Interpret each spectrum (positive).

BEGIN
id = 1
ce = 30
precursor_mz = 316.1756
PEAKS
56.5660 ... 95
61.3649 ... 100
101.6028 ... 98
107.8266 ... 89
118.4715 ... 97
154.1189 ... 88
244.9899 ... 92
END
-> Ion formula C15H26NO6+; adduct and structure open. A better scan would help confirm this. Some main peaks are unassigned, so the spectrum may be mixed. tR 546 s.

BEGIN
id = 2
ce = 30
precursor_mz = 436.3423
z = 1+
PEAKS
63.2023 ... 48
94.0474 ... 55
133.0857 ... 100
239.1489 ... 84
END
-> Best ion formula, uncertain: C26H46NO4+. A better scan would help confirm this. Some main peaks are unassigned, so the spectrum may be mixed. tR 546 s.

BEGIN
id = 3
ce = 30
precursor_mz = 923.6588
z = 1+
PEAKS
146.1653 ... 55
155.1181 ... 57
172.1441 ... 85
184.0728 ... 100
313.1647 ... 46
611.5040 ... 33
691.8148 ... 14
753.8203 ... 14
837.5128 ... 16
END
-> Fragments with one fitting formula: 172.1441 C8H18N3O+, 155.1181 C8H15N2O+, 146.1653 C7H20N3+. Formula: undetermined. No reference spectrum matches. tR 546 s.

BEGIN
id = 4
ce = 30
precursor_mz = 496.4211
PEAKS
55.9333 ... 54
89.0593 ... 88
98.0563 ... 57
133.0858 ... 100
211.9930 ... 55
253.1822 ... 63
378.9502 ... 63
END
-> Ion formula C26H58NO7+; adduct and structure open. A better scan would help confirm this. tR 546 s.

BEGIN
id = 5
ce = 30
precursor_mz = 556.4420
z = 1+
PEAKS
89.0593 ... 100 C4H9O2+
113.4847 ... 40
133.0862 ... 94 C6H13O3+
241.6823 ... 40
462.8468 ... 40
END
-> Best ion formula, uncertain: C28H62NO9+. Likely class: Organooxygen compounds. Confidence 0.67. tR 546 s.
Possible structures for C28H58O9 [M+NH4]+ (probability): Octaethylene glycol monododecyl ether, CCCCCCCCCCCCOCCOCCOCCOCCOCCOCCOCCOCCO (0.41); none of these (0.59)

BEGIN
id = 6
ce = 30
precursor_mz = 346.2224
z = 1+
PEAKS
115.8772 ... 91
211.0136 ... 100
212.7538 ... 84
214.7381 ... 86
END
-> Best ion formula, uncertain: C17H32NO6+. A better scan would help confirm this. Some main peaks are unassigned, so the spectrum may be mixed. tR 547 s.

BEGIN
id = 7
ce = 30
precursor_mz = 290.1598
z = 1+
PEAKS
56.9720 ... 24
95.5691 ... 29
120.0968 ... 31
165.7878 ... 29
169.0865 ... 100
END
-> Ion formula C13H24NO6+; adduct and structure open. A better scan would help confirm this. Some main peaks are unassigned, so the spectrum may be mixed. tR 547 s.

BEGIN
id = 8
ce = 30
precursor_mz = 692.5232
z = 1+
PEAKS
91.4070 ... 5
101.6030 ... 5
113.6263 ... 5
184.0732 ... 100 C5H15NO4P+
192.4521 ... 4
441.4319 ... 5
684.9481 ... 5
END
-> Probably PC 29:0, C37H74NO8P, as [M+H]+. Confidence 0.72. tR 547 s.

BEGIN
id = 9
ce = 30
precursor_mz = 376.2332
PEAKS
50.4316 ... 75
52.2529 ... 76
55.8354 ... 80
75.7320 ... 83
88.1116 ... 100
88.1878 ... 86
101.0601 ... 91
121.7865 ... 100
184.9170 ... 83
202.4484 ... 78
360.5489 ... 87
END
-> Best ion formula, uncertain: C18H34NO7+. A better scan would help confirm this. Some main peaks are unassigned, so the spectrum may be mixed. tR 548 s.

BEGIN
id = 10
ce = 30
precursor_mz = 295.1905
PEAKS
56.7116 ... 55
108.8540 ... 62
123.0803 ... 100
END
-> Ion formula C17H27O4+; adduct and structure open. A better scan would help confirm this. The spectrum may be mixed. tR 548 s.

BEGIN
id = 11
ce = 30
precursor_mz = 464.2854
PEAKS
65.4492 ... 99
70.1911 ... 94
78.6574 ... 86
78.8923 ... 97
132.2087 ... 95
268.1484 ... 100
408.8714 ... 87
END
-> Best ion formula, uncertain: C22H42NO9+. Another ion of the same compound would help confirm this. Some main peaks are unassigned, so the spectrum may be mixed. The spectrum may be mixed. tR 548 s.

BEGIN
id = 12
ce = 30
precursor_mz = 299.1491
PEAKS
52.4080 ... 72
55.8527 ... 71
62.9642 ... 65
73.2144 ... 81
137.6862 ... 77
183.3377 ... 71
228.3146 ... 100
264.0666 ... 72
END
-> Best ion formula, uncertain: C15H23O6+. Another ion of the same compound would help confirm this. Some main peaks are unassigned, so the spectrum may be mixed. tR 548 s.

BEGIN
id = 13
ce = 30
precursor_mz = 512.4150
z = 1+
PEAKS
89.0599 ... 86 C4H9O2+
95.9495 ... 44
98.8844 ... 46
133.0860 ... 100 C6H13O3+
165.8159 ... 43
END
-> C26H58NO8+; most likely C26H54O8 as [M+NH4]+. No structure assigned. Confidence 0.72. tR 548 s.
Possible structures for C26H54O8 [M+NH4]+ (probability): Dodecylheptaglycol, CCCCCCCCCCCCOCCOCCOCCOCCOCCOCCOCCO (0.26); CCCCCCOCCOCCOCCOCCOCCOCCOCCOCCCCCC (0.05); CCCCCCCOCCOCCOCCOCCOCCOCCOCCOCCCCC (0.04); none of these (0.65)

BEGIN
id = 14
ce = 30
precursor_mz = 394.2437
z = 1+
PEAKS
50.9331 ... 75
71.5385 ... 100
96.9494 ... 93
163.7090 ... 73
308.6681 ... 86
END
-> Best ion formula, uncertain: C18H36NO8+. Another ion of the same compound would help confirm this. Some main peaks are unassigned, so the spectrum may be mixed. tR 548 s.

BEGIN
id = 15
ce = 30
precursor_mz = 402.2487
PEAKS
88.1118 ... 75 C5H14N+
100.1123 ... 65 C6H14N+
102.1275 ... 100 C6H16N+
113.0586 ... 72 C6H9O2+
173.9518 ... 58
185.0564 ... 63
186.0085 ... 63
END
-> Best ion formula, uncertain: C20H36NO7+. A better scan would help confirm this. Confidence 0.76. tR 548 s.

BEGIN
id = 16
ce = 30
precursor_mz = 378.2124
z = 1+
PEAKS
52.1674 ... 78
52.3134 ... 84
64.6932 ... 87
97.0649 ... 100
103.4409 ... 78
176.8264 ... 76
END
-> Ion formula C17H32NO8+; adduct and structure open. A better scan would help confirm this. Some main peaks are unassigned, so the spectrum may be mixed. tR 549 s.

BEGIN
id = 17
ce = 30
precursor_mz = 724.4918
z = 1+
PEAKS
95.0853 ... 8 C7H11+
123.1169 ... 14 C9H15+
131.0852 ... 8 C10H11+
184.1686 ... 31 C11H22NO+
202.1065 ... 12 C9H16NO4+
283.2639 ... 12
302.1955 ... 20 C15H28NO5+
313.2735 ... 19 C19H37O3+
340.3209 ... 100 C21H42NO2+
341.3240 ... 47
341.3720 ... 8
583.4742 ... 40
623.5027 ... 12 C37H70NO4P+•
624.5026 ... 12
END
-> Best ion formula, uncertain: C40H71NO8P+. The spectrum may be mixed. tR 549 s.

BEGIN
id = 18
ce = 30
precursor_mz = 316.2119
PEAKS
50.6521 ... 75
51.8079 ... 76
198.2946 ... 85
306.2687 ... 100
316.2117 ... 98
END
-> Best ion formula, uncertain: C16H30NO5+. A better scan would help confirm this. Some main peaks are unassigned, so the spectrum may be mixed. The spectrum may be mixed. tR 549 s.

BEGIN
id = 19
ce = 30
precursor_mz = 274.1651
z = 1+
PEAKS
113.0598 ... 83 C6H9O2+
193.1220 ... 100 C12H17O2+
221.1164 ... 87 C13H17O3+
239.1283 ... 92 C13H19O4+
266.1089 ... 55
END
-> Best ion formula, uncertain: C13H24NO5+. Confidence 0.72. tR 549 s.

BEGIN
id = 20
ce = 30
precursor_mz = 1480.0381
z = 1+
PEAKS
184.0734 ... 100 C5H15NO4P+
780.5349 ... 7
END
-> Best ion formula, uncertain: C82H149N2O16P2+. tR 549 s.

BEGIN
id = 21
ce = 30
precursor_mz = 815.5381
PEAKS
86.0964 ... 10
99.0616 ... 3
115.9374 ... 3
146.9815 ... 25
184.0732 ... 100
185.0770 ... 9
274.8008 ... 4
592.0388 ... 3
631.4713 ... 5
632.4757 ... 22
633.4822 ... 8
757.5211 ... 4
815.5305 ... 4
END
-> Ion formula C45H78NNaO8P+; adduct and structure open. Likely class: Glycerophospholipids. The selected precursor is its M+1 isotope peak. Confidence 0.96. The spectrum may be mixed. tR 549 s.

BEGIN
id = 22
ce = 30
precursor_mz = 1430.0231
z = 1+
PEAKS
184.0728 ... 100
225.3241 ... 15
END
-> Best ion formula, uncertain: C76H148N2NaO16P2+. Another ion of the same compound would help confirm this. Confidence 0.60. tR 550 s.

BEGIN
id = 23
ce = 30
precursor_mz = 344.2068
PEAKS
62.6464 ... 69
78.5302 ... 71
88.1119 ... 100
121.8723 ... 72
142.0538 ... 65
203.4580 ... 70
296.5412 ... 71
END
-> Best ion formula, uncertain: C17H30NO6+. Another ion of the same compound would help confirm this. Some main peaks are unassigned, so the spectrum may be mixed. tR 550 s.

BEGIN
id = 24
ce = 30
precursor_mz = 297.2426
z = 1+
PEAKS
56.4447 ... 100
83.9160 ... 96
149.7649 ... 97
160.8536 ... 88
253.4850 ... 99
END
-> Best ion formula, uncertain: C18H33O3+. A better scan would help confirm this. Some main peaks are unassigned, so the spectrum may be mixed. The spectrum may be mixed. tR 550 s.

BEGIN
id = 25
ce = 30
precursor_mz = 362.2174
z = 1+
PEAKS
62.6602 ... 55
71.0490 ... 55 C4H7O+
86.4460 ... 50
97.0649 ... 65 C6H9O+
99.0440 ... 100 C5H7O2+
110.6860 ... 50
304.4079 ... 52
END
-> C17H32NO7+; most likely C17H28O7 as [M+NH4]+. No structure assigned. Confidence 0.72. tR 550 s.
Possible structures for C17H28O7 [M+NH4]+ (probability): [6-oxo-6-(2-prop-2-enoyloxyethoxy)hexyl] 6-hydroxyhexanoate, C=CC(=O)OCCOC(=O)CCCCCOC(=O)CCCCCO (0.49); none of these (0.51)

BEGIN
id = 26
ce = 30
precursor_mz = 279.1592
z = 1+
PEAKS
53.6595 ... 8
97.6411 ... 8
122.4313 ... 9
128.6294 ... 9
149.0233 ... 100 C8H5O3+
155.5533 ... 9
END
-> C16H23O4+; most likely C16H22O4 as [M+H]+. No structure assigned. Likely class: Benzene and substituted derivatives. A better scan would help confirm this. Confidence 0.72. tR 550 s.
Possible structures for C16H22O4 [M+H]+ (probability): Diisobutyl phthalate, CC(C)COC(=O)c1ccccc1C(=O)OCC(C)C (0.25); Dibutyl phthalate, CCCCOC(=O)c1ccccc1C(=O)OCCCC (0.09); none of these (0.66)

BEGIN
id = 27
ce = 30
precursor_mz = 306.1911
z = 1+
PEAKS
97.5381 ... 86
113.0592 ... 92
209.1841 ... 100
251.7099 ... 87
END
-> Best ion formula, uncertain: C14H28NO6+. A better scan would help confirm this. Some main peaks are unassigned, so the spectrum may be mixed. tR 551 s.

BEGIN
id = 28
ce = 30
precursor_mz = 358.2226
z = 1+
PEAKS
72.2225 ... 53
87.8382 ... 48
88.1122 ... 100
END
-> Best ion formula, uncertain: C18H32NO6+. Another ion of the same compound would help confirm this. Some main peaks are unassigned, so the spectrum may be mixed. The spectrum may be mixed. tR 551 s.

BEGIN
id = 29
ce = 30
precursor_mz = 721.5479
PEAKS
184.0732 ... 100 C5H15NO4P+
185.0764 ... 46
186.0773 ... 26
187.0824 ... 3
446.4034 ... 3
470.1379 ... 3
END
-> Best ion formula, uncertain: C38H78N2O8P+. A better scan would help confirm this. Confidence 0.70. tR 551 s.

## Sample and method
Sample origin: Caenorhabditis elegans
Acquired on: Thermo Orbitrap ID-X Tribrid
Study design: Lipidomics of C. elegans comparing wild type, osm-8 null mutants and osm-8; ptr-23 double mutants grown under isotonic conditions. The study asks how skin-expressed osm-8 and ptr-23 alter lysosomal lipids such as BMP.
Medium: NGM plates with OP50, 51 mM NaCl
Genotype: wild type
Time: day 1 adult
Material: whole worms (day 1 adults)
Method: positive mode lipidomics, C18
Data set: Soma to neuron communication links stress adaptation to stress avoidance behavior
